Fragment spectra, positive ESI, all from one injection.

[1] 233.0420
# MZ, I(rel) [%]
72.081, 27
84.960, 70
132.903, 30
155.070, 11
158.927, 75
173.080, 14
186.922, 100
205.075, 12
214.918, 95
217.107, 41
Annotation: Tentative composition C7H14KO6+. This ion alone may not settle the call. Much of the strong signal is not assigned to this ion. Retention 1.2 min.

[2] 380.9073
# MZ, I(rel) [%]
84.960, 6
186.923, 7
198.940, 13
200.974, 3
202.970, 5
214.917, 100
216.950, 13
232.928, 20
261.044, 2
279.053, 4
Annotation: Reads as inorganic or metal-containing ion. Retention 1.1 min.

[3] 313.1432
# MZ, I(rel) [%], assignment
86.975, 5, 
86.980, 5, 
91.054, 100, C7H7+
91.899, 5, 
91.905, 34, 
149.023, 43, C8H5O3+
150.808, 15, 
174.901, 4, 
202.896, 4, 
230.890, 12, 
Annotation: Likely Benzyl butyl phthalate, CCCCOC(=O)c1ccccc1C(=O)OCc1ccccc1 or a close isomer (C19H20O4, [M+H]+). A better scan would help confirm this. Retention 0.8 min.
Candidates for C19H20O4 [M+H]+, with the chance of each: Benzyl butyl phthalate, CCCCOC(=O)c1ccccc1C(=O)OCc1ccccc1 (77%); not listed (23%)

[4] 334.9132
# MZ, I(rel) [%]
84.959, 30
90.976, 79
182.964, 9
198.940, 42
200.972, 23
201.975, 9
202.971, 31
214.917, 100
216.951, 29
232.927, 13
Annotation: Reads as inorganic or metal-containing ion. Retention 1.1 min.

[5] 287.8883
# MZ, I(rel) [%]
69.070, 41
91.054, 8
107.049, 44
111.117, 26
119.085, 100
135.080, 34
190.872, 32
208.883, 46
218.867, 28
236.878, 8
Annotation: Reads as inorganic or metal-containing ion. A better scan would help confirm this. Retention 0.7 min.

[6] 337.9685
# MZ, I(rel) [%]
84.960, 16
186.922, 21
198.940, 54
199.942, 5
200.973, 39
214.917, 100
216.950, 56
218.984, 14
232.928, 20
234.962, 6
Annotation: Reads as inorganic or metal-containing ion. Retention 0.9 min.

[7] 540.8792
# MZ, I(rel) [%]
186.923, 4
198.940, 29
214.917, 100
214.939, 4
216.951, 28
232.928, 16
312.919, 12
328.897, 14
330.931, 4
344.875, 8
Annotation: Reads as inorganic or metal-containing ion. Retention 1.0 min.

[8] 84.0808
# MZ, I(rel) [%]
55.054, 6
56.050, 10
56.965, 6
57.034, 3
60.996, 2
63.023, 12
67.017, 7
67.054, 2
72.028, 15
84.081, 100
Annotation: Composition C5H10N+; not identified further. A better scan would help confirm this. Retention 1.4 min.

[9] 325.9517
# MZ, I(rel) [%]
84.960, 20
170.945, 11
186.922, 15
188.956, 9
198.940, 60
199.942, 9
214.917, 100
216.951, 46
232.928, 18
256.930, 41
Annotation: Reads as inorganic or metal-containing ion. Retention 1.0 min.

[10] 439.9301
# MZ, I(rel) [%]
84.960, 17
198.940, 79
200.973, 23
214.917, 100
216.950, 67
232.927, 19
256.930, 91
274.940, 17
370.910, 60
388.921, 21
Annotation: Reads as inorganic or metal-containing ion. Retention 0.9 min.

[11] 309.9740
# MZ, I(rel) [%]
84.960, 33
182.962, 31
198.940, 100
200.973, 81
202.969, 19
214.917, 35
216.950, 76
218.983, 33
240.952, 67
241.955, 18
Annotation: Reads as inorganic or metal-containing ion. A better scan would help confirm this. Retention 0.9 min.

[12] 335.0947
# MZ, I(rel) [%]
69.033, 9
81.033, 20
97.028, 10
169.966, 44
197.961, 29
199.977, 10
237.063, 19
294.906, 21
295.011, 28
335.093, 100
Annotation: Composition C11H20NaO10+; not identified further. This ion alone may not settle the call. Retention 1.3 min.

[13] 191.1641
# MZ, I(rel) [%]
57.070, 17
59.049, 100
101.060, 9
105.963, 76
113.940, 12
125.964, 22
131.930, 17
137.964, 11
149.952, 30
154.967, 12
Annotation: C10H23O3+; most likely C10H22O3 as [M+H]+. No structure assigned. Much of the strong signal is not assigned to this ion. Retention 0.8 min.

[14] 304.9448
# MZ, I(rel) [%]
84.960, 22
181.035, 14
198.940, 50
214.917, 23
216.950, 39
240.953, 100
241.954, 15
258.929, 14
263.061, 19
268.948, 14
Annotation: Reads as inorganic or metal-containing ion. Retention 1.0 min.

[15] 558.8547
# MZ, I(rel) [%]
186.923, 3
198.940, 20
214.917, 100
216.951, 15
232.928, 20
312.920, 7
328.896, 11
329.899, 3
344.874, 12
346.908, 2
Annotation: Reads as inorganic or metal-containing ion. Retention 1.0 min.

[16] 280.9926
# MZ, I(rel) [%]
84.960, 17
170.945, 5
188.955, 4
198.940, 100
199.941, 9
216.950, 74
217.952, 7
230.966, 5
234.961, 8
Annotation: Reads as inorganic or metal-containing ion. Retention 0.9 min.

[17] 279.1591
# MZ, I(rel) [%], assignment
57.070, 7, C4H9+
129.905, 3, 
132.823, 3, 
135.841, 3, 
138.974, 4, 
143.868, 8, 
149.023, 100, C8H5O3+
150.026, 4, 
150.805, 28, 
150.816, 4, 
Annotation: C16H23O4+; most likely C16H22O4 as [M+H]+. No structure assigned. Retention 1.3 min.
Candidates for C16H22O4 [M+H]+, with the chance of each: Dibutyl phthalate, CCCCOC(=O)c1ccccc1C(=O)OCCCC (30%); Diisobutyl phthalate, CC(C)COC(=O)c1ccccc1C(=O)OCC(C)C (6%); not listed (64%)

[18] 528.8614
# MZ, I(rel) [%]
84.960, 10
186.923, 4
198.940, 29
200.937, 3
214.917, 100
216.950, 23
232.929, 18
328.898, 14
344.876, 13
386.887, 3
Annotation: Reads as inorganic or metal-containing ion. Retention 0.9 min.

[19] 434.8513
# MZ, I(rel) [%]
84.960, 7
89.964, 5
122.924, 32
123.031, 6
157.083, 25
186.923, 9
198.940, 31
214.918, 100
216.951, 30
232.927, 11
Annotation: Reads as inorganic or metal-containing ion. Retention 1.1 min.

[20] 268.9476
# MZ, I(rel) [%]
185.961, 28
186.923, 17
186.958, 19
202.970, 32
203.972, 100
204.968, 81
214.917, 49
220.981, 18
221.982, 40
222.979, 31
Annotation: Reads as inorganic or metal-containing ion. Retention 0.9 min.

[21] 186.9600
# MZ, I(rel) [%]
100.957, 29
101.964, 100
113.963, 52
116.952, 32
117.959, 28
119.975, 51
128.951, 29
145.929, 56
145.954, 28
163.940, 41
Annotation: Reads as inorganic or metal-containing ion. Retention 0.8 min.

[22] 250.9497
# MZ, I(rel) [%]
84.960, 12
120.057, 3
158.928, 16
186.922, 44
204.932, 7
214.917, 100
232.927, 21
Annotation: Reads as inorganic or metal-containing ion. Retention 1.1 min.

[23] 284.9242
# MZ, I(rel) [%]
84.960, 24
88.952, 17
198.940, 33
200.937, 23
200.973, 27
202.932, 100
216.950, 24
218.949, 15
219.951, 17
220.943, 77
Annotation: Reads as inorganic or metal-containing ion. Retention 0.9 min.

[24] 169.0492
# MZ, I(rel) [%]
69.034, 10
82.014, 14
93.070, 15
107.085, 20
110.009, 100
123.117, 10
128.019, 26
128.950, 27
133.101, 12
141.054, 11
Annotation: C8H9O4+; most likely C8H8O4 as [M+H]+. No structure assigned. Much of the strong signal is not assigned to this ion. Retention 1.3 min.

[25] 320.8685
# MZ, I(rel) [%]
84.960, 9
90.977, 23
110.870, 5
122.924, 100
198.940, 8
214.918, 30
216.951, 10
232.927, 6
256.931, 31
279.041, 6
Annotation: Reads as inorganic or metal-containing ion. Retention 1.1 min.

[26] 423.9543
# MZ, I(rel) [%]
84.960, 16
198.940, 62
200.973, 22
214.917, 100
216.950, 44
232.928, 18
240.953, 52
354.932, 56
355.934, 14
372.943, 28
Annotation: Reads as inorganic or metal-containing ion. Retention 1.0 min.

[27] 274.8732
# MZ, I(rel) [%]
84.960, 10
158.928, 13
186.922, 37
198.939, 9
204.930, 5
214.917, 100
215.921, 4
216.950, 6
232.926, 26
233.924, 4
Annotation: Reads as inorganic or metal-containing ion. Retention 1.2 min.

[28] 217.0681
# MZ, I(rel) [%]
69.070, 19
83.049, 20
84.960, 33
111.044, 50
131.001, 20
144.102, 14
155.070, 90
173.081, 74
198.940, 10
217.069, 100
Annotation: Composition C7H14NaO6+; not identified further. This ion alone may not settle the call. Retention 1.2 min.

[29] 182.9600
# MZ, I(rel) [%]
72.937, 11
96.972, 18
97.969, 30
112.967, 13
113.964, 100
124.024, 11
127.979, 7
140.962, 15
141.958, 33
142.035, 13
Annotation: Reads as inorganic or metal-containing ion. Retention 1.0 min.

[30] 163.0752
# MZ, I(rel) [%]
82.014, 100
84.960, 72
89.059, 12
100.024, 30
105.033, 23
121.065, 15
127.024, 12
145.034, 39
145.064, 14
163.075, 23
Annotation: Composition C10H11O2+; not identified further. A better scan would help confirm this. Much of the strong signal is not assigned to this ion. Retention 0.8 min.

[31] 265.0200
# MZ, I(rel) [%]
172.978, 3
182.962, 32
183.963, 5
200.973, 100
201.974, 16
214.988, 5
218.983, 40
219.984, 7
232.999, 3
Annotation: Reads as inorganic or metal-containing ion. Retention 1.0 min.

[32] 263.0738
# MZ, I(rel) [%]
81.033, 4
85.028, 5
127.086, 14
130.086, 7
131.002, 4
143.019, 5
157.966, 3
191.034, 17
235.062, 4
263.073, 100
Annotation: Tentative composition C8H16NaO8+. This ion alone may not settle the call. Retention 1.3 min.

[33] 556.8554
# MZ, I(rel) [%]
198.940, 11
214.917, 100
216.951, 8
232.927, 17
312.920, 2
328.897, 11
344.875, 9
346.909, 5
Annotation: Reads as inorganic or metal-containing ion. Retention 1.0 min.

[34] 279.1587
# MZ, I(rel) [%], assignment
57.070, 8, C4H9+
135.839, 3, 
138.961, 6, 
143.854, 4, 
143.866, 3, 
149.023, 100, C8H5O3+
150.026, 4, 
150.805, 35, 
160.209, 3, 
162.205, 3, 
Annotation: C16H23O4+; most likely C16H22O4 as [M+H]+. No structure assigned. Retention 0.7 min.
Candidates for C16H22O4 [M+H]+, with the chance of each: Dibutyl phthalate, CCCCOC(=O)c1ccccc1C(=O)OCCCC (24%); Diisobutyl phthalate, CC(C)COC(=O)c1ccccc1C(=O)OCC(C)C (8%); not listed (68%)

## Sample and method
Organisms in the study include: Bacteria, Fungi
Acquired on: Q Exactive Plus
Method: reverse phase LC-MS/MS, Q Exactive Plus
Extract: 50% methanol soak
Material: wood shavings extract
Study: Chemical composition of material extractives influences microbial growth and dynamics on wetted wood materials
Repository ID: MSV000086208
